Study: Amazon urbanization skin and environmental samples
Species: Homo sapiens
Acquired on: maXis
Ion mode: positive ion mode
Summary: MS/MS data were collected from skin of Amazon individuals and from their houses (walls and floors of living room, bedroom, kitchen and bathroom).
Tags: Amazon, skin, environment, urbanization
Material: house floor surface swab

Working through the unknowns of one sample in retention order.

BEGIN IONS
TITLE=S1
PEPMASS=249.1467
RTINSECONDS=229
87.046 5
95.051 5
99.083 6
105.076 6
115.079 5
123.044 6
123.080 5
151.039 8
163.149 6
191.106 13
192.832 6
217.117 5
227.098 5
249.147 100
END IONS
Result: Composition C13H22NaO3+; not identified further. Another ion of the same compound would help confirm this.

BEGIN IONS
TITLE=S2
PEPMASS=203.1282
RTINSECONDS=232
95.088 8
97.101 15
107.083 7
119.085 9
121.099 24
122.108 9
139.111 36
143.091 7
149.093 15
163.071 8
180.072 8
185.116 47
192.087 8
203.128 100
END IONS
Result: Composition C10H19O4+; not identified further.

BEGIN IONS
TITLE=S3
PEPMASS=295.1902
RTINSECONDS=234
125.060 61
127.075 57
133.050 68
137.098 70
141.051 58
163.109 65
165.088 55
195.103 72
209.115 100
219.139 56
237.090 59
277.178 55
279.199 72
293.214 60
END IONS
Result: Tentative composition C17H27O4+. Much of the strong signal is not assigned to this ion.

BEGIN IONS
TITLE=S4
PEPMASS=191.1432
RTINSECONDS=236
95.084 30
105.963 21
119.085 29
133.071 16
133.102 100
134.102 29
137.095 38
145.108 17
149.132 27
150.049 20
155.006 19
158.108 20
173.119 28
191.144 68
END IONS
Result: Composition C13H19O+; not identified further. Much of the strong signal is not assigned to this ion.

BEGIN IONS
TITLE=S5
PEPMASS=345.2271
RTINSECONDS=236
95.085 40 C7H11+
99.042 20
109.101 18 C8H13+
113.096 32 C7H13O+
125.096 14 C8H13O+
137.097 47 C9H13O+
155.107 100 C9H15O2+
156.109 13
171.102 14 C9H15O3+
173.118 78 C9H17O3+
273.181 14
291.194 25 C18H27O3+ (loss of 3 H2O)
309.206 19 C18H29O4+ (loss of 2 H2O)
311.220 12
END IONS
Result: Tentative composition C18H33O6+.

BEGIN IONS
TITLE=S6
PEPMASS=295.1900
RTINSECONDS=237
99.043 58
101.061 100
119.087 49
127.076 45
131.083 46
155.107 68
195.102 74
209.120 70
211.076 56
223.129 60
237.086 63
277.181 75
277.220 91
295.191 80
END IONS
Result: Composition C17H27O4+; not identified further. Much of the strong signal is not assigned to this ion.

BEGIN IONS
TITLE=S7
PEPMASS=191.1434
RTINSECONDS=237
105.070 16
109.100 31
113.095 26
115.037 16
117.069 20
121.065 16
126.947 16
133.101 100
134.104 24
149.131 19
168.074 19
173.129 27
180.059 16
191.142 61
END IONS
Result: Composition C13H19O+; not identified further.

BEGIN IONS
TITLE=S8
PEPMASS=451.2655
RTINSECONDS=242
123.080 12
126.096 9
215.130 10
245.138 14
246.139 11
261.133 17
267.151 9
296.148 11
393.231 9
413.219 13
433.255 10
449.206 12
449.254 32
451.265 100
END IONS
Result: Mass differences fit H2O to 433.255.

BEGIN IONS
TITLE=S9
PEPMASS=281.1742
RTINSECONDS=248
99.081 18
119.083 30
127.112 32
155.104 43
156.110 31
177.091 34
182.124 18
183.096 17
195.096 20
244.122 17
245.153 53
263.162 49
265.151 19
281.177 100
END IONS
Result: Composition C16H25O4+; not identified further. Much of the strong signal is not assigned to this ion.

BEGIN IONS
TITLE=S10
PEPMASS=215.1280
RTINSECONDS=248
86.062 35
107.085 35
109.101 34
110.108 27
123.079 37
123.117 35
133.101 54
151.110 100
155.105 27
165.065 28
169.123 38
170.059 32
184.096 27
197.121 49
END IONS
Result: Tentative composition C11H19O4+. This scan alone may not settle the call. Much of the strong signal is not assigned to this ion.

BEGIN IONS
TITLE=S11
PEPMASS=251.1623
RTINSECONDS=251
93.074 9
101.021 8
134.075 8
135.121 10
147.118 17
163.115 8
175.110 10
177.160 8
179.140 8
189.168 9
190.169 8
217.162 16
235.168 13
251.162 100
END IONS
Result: Tentative composition C15H23O3+. The call may need more than this one scan.

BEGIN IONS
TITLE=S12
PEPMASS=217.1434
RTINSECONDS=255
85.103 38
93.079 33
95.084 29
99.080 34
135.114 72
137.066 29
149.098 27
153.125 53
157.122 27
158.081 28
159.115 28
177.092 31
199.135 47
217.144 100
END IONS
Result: Tentative composition C11H21O4+. Much of the strong signal is not assigned to this ion.

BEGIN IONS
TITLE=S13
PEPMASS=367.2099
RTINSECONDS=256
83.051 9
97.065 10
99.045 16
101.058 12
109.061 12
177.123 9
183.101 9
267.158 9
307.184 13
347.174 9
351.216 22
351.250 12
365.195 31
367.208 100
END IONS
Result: By mass alone: 99.045 C5H7O2+, 97.065 C6H9O+.

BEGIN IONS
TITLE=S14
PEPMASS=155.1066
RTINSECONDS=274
83.086 5 C6H11+ (loss of C3H4O2)
85.030 6
92.059 6
95.050 11 C6H7O+ (loss of C3H8O)
95.086 17 C7H11+ (loss of C2H4O2)
97.024 8
109.063 9
109.101 100 C8H13+ (loss of CH2O2)
110.103 17
119.082 5
127.117 7
137.095 30 C9H13O+ (loss of H2O)
145.058 6
155.107 59 C9H15O2+ (precursor)
END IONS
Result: C9H15O2+; most likely C9H14O2 as [M+H]+. No structure assigned. Class: Lactones. This scan alone may not settle the call.
Structure candidates for C9H14O2 [M+H]+, most likely first: 5-pent-1-enyloxolan-2-one, CCCC=CC1CCC(=O)O1 (0.14); 5-(3-methylbut-1-enyl)oxolan-2-one, CC(C)C=CC1CCC(=O)O1 (0.03); not listed (0.83)

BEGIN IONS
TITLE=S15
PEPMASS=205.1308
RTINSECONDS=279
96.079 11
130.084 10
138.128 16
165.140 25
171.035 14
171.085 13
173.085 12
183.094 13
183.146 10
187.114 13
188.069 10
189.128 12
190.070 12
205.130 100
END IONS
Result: Tentative composition C10H18N2NaO+. Another ion of the same compound would help confirm this.

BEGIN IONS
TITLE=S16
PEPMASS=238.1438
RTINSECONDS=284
109.064 4 C7H9O+
122.060 4 C7H8NO+
123.090 4
137.107 6
149.074 4
161.137 4
167.032 5
178.122 59 C11H16NO+ (loss of C2H4O2)
179.128 7
191.116 4
194.129 4
201.098 5
224.114 4
238.144 100 C13H20NO3+ (precursor)
END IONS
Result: C13H20NO3+; most likely C13H19NO3 as [M+H]+. No structure assigned.

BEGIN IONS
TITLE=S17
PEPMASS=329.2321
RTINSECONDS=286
99.080 41 C6H11O+
107.085 24 C8H11+
109.100 22
139.112 31 C9H15O+
151.112 26 C10H15O+
155.105 22 C9H15O2+
157.121 89
193.123 37
211.133 82 C12H19O3+
275.197 24
293.210 100 C18H29O3+ (loss of 2 H2O)
294.216 31
295.224 53
311.221 89 C18H31O4+ (loss of H2O)
END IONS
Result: C18H33O5+; most likely C18H32O5 as [M+H]+. No structure assigned.

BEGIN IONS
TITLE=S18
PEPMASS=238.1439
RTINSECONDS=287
107.088 3
127.078 5
136.077 5
137.096 3 C9H13O+
145.065 3 C10H9O+ (loss of C3H11NO2)
149.064 6
166.085 3
178.123 54 C11H16NO+ (loss of C2H4O2)
179.130 12 C11H17NO+•
180.120 3
210.094 3
220.109 4
222.163 3
238.145 100 C13H20NO3+ (precursor)
END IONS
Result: C13H20NO3+; most likely C13H19NO3 as [M+H]+. No structure assigned.

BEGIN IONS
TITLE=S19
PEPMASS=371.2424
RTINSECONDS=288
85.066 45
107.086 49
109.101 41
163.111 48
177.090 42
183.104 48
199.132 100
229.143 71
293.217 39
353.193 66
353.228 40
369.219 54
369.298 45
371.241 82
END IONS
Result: Tentative composition C20H35O6+. Much of the strong signal is not assigned to this ion.

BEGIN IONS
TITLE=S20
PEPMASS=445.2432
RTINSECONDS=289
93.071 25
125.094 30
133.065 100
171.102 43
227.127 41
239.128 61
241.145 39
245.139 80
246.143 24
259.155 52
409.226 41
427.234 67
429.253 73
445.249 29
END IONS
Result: Formula candidates: C23H33N4O5+ (score 0.24, explains 85%). Mass differences fit H2O to 427.234. By mass alone: 93.071 C7H9+.

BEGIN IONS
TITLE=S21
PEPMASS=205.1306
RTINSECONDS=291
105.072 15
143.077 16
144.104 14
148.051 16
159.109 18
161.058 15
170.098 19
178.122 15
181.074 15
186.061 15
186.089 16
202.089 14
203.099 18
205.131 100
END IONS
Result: Tentative composition C10H18N2NaO+. Another ion of the same compound would help confirm this. Much of the strong signal is not assigned to this ion.

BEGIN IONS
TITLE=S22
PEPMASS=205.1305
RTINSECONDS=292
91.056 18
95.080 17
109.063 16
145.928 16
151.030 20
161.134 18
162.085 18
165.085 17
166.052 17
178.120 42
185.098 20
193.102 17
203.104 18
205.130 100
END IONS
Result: Tentative composition C10H18N2NaO+. Another ion of the same compound would help confirm this. Much of the strong signal is not assigned to this ion.

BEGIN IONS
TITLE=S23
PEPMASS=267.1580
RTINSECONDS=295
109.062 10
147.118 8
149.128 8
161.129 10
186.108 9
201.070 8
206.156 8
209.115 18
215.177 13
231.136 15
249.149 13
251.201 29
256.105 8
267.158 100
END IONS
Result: Tentative composition C15H23O4+.

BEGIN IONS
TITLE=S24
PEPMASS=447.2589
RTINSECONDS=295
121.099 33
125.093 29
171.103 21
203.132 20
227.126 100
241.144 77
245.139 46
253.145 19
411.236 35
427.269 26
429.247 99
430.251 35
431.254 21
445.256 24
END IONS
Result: Mass differences fit H2O to 429.247, 2 H2O to 411.236.

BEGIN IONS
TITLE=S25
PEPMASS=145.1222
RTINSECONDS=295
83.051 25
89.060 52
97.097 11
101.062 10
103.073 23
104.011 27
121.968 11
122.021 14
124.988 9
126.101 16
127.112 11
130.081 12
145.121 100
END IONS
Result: Composition C8H17O2+; not identified further. This scan alone may not settle the call.

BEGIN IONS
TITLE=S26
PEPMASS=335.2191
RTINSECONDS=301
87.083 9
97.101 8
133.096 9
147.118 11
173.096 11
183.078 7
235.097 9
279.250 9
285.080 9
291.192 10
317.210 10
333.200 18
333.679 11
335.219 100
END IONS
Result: Tentative composition C18H32NaO4+. Another ion of the same compound would help confirm this.

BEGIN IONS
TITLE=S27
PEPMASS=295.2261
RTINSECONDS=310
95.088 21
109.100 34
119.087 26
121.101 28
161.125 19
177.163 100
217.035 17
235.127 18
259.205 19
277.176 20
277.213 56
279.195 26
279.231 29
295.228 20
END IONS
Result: Composition C18H31O3+; not identified further.

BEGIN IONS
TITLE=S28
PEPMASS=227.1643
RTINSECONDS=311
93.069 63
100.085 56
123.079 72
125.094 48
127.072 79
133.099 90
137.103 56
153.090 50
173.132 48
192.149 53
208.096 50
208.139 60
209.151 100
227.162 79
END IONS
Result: Composition C13H23O3+; not identified further. This scan alone may not settle the call. Much of the strong signal is not assigned to this ion.

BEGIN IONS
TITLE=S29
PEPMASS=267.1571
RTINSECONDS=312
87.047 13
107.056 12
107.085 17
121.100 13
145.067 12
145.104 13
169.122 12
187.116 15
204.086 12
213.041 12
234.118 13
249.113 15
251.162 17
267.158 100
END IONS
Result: Tentative composition C15H23O4+. The call may need more than this one scan. Much of the strong signal is not assigned to this ion.
